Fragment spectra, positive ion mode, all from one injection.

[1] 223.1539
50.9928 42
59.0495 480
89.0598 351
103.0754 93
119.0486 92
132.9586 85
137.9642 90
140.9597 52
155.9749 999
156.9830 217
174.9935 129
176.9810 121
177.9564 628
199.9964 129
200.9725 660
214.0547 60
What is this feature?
Ion C10H23O5+, likely [M+H]+ of C10H22O5; structure open. Some main peaks are unassigned, so the spectrum may be mixed. Eluted at 2.8 min.

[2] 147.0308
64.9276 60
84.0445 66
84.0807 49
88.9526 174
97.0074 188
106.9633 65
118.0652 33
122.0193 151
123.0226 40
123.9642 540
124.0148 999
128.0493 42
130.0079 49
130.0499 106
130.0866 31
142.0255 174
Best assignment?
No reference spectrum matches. No confident formula. Fragments with one fitting formula: 84.0445 C4H6NO+. Eluted at 2.7 min.

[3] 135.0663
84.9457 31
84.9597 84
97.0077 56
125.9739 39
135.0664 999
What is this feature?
Tentative composition C6H7N4+. Eluted at 2.7 min.

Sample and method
Sample origin: Homo sapiens
MS platform: Q Exactive
Run details: dose: dilution factor 1; method: Kinetex 2.6 um C18; material: serum (NIST SRM 1950); extract: 80% ethanol
Title: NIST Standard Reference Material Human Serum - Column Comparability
